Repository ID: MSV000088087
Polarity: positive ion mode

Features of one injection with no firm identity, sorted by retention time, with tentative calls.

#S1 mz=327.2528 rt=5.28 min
strong (>30%): 95.0856 [C7H11+] 81.0700 [C6H9+] 131.0495 [C9H7O+] 67.0546 [C5H7+] 161.0598 109.1013 [C8H13+] 93.0699 [C7H9+] 107.0856 [C8H11+] 79.0544 [C6H7+] 121.1013 [C9H13+]
medium (5-30%): 135.1171 [C10H15+] 83.0857 [C6H11+] 69.0702 [C5H9+] 57.0704 [C4H9+] 149.1327 [C11H17+] 55.0547 [C4H7+] 167.1306 103.0545 [C8H7+] 91.0542 [C7H7+] 123.1171 [C9H15+] 71.0495 [C4H7O+] 97.1014 [C7H13+] 132.0530 133.1017 [C10H13+] 68.0625 119.0860 [C9H11+] 105.0702 [C8H9+] 85.0650 [C5H9O+]
Annotation: Ion C19H35O4+, likely [M+H]+ of C19H34O4; structure open.

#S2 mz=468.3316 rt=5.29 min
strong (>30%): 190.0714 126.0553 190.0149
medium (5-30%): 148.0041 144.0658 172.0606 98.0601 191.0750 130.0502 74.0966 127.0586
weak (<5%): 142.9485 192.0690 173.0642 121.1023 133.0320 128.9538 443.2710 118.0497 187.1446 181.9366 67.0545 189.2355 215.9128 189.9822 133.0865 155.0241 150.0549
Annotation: Fragments with one fitting formula: 172.0606 C7H10NO4+, 144.0658 C6H10NO3+, 130.0502 C5H8NO3+, 126.0553 C6H8NO2+, 98.0601 C5H8NO+, 74.0966 C4H12N+.

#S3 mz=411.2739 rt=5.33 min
strong (>30%): 217.1952 [C16H25+] 132.0658 71.0858 [C5H11+] 81.0337 [C5H5O+] 81.0700 [C6H9+] 67.0546 [C5H7+] 99.0805 [C6H11O+] 98.9754 95.0492 [C6H7O+] 133.1015 [C10H13+] 95.0855 [C7H11+] 147.1170 [C11H15+] 307.1583
medium (5-30%): 83.0857 [C6H11+] 116.9861 219.1380 [C14H19O2+] 86.0601 93.0699 [C7H9+] 131.0859 [C10H11+] 135.1171 [C10H15+] 299.2368 [C21H31O+] 85.0285 [C4H5O2+] 121.1014 [C9H13+] 105.0700 [C8H9+] 119.0858 [C9H11+] 79.0544 [C6H7+] 113.0599 [C6H9O2+] 161.1324 [C12H17+]
Annotation: Best ion formula, uncertain: C23H39O6+.
Ranked candidates for C23H38O6 [M+H]+: 0.10 CCC(C)C(=O)OC1CCCC2C=CC(C)C(CCC(O)CC(O)CC(=O)O)C21; 0.90 something else

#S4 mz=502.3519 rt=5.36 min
strong (>30%): 224.0917 [C11H14NO4+] 178.0864 [C10H12NO2+] 165.0548 [C9H9O3+]
medium (5-30%): 160.0755 [C10H10NO+] 225.0949 136.0761 [C8H10NO+] 123.0443 [C7H7O2+] 147.0443 [C9H7O2+] 119.0494 [C8H7O+]
weak (<5%): 179.0899 60.0448 121.0650 150.0916 196.0978 91.8895 90.9765 166.0584 133.1014 161.0787 364.2295 81.0700 326.9522 124.1292 92.1033 54.0132
Annotation: Best ion formula, uncertain: C30H48NO5+. This ion alone may not settle the call.

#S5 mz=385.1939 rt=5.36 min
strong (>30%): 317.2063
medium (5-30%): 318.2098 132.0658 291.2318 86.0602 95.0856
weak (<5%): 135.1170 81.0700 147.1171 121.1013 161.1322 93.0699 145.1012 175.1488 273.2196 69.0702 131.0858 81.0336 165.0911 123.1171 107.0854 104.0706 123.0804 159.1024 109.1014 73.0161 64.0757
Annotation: Fragments with one fitting formula: 132.0658 C5H10NO3+, 95.0856 C7H11+, 86.0602 C4H8NO+.

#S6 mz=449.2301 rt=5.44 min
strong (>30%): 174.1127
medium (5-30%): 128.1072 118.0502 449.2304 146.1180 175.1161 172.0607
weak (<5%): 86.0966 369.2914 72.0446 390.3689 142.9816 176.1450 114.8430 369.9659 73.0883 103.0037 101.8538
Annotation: Best ion formula, uncertain: C23H38KO6+. This ion alone may not settle the call. Some main peaks are unassigned, so the spectrum may be mixed.

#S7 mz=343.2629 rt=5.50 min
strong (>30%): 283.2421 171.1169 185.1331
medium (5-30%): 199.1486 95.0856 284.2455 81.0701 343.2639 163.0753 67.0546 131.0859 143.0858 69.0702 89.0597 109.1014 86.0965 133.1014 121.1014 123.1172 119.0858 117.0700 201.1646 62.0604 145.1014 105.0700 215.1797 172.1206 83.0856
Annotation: Mass differences fit C2H4O2 to 283.2421. Fragments with one fitting formula: 171.1169 C13H15+, 145.1014 C11H13+, 143.0858 C11H11+, 133.1014 C10H13+, 131.0859 C10H11+, 123.1172 C9H15+, 121.1014 C9H13+, 119.0858 C9H11+, 117.0700 C9H9+, 109.1014 C8H13+, 105.0700 C8H9+, 95.0856 C7H11+, 89.0597 C4H9O2+, 86.0965 C5H12N+, 83.0856 C6H11+, 81.0701 C6H9+, 69.0702 C5H9+, 67.0546 C5H7+, 62.0604 C2H8NO+.

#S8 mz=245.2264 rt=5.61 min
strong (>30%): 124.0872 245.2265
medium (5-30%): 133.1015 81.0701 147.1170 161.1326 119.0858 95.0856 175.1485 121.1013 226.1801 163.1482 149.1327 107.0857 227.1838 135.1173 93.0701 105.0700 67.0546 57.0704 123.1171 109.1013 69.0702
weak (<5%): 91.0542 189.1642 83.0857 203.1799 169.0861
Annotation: Ion formula C18H29+; adduct and structure open.

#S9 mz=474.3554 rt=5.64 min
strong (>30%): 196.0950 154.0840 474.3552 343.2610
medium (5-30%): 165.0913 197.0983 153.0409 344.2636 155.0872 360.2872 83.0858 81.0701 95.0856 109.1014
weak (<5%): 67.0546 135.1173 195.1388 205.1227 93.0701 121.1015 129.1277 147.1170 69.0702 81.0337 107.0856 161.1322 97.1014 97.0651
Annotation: Fragments with one fitting formula: 165.0913 C10H13O2+, 109.1014 C8H13+, 95.0856 C7H11+, 83.0858 C6H11+, 81.0701 C6H9+.

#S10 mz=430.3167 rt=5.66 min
strong (>30%): 271.2057 253.1952 81.0701 [C6H9+] 95.0856 [C7H11+] 81.0337 [C5H5O+] 67.0546 [C5H7+] 119.0857 [C9H11+] 121.1014 [C9H13+] 109.1014 [C8H13+] 107.0857 [C8H11+]
medium (5-30%): 413.3042 157.1013 [C12H13+] 93.0700 [C7H9+] 195.1385 [C12H19O2+] 121.0650 [C8H9O+] 133.1015 [C10H13+] 147.1172 [C11H15+] 301.2524 [C21H33O+] 135.1172 [C10H15+] 159.1169 [C12H15+] 113.0599 [C6H9O2+] 79.0544 [C6H7+] 145.1014 [C11H13+] 131.0858 [C10H11+] 91.0543 [C7H7+] 105.0700 [C8H9+] 95.0490 [C6H7O+] 69.0702 [C5H9+]
Annotation: Ion C23H44NO6+, likely [M+NH4]+ of C23H40O6; structure open.

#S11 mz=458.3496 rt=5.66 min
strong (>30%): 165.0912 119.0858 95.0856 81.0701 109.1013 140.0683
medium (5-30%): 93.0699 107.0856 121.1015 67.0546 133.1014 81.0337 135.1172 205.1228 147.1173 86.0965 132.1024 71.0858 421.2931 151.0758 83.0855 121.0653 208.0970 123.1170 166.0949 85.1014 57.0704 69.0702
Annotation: Fragments with one fitting formula: 151.0758 C9H11O2+, 147.1173 C11H15+, 135.1172 C10H15+, 133.1014 C10H13+, 132.1024 C6H14NO2+, 123.1170 C9H15+, 121.1015 C9H13+, 121.0653 C8H9O+, 119.0858 C9H11+, 109.1013 C8H13+, 107.0856 C8H11+, 95.0856 C7H11+, 93.0699 C7H9+, 86.0965 C5H12N+, 85.1014 C6H13+, 83.0855 C6H11+, 81.0701 C6H9+, 81.0337 C5H5O+, 71.0858 C5H11+, 69.0702 C5H9+, 67.0546 C5H7+, 57.0704 C4H9+. Often a marker: 86.0965 (leucine or isoleucine immonium); isomers are possible.

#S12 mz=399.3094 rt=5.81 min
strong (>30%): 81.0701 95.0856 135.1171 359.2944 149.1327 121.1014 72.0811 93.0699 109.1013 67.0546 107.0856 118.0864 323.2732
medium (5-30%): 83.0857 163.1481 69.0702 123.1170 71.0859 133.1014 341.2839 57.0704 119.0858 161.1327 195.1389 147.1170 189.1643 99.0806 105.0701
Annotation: Fragments with one fitting formula: 163.1481 C12H19+, 161.1327 C12H17+, 149.1327 C11H17+, 147.1170 C11H15+, 135.1171 C10H15+, 133.1014 C10H13+, 123.1170 C9H15+, 121.1014 C9H13+, 119.0858 C9H11+, 118.0864 C5H12NO2+, 109.1013 C8H13+, 107.0856 C8H11+, 105.0701 C8H9+, 99.0806 C6H11O+, 95.0856 C7H11+, 93.0699 C7H9+, 83.0857 C6H11+, 81.0701 C6H9+, 72.0811 C4H10N+, 71.0859 C5H11+, 69.0702 C5H9+, 67.0546 C5H7+, 57.0704 C4H9+.

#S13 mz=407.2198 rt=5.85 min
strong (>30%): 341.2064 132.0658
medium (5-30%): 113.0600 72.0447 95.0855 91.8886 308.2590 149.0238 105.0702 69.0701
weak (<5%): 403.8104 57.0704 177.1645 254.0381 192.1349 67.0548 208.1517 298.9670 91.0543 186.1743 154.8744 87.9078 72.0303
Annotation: Best ion formula, uncertain: C24H32NaO4+. A better scan would help confirm this.

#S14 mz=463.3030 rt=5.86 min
strong (>30%): 463.3031 [C25H44NaO6+ precursor] 151.0754 [C9H11O2+]
medium (5-30%): 403.2832 [C23H40NaO4+ (loss of C2H4O2)] 81.0701 [C6H9+] 95.0857 [C7H11+] 69.0702 [C5H9+] 91.8877 93.0701 [C7H9+] 109.1012 [C8H13+] 191.1070 [C12H15O2+] 241.1519 448.0161 161.1334 [C12H17+] 378.8007 87.0442 [C4H7O2+] 119.0859 [C9H11+] 52.9513 139.0758 [C8H11O2+] 67.0547 [C5H7+] 56.9673
weak (<5%): 70.9290 57.9900
Annotation: Best ion formula, uncertain: C25H44NaO6+. A better scan would help confirm this.

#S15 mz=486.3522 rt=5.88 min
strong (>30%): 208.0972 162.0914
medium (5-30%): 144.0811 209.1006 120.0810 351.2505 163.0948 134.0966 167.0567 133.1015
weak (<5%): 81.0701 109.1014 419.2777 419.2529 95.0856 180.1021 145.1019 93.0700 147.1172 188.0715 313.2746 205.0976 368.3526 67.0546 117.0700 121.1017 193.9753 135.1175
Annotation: Fragments with one fitting formula: 167.0567 C6H7N4O2+, 144.0811 C10H10N+, 134.0966 C9H12N+, 133.1015 C10H13+, 120.0810 C8H10N+.
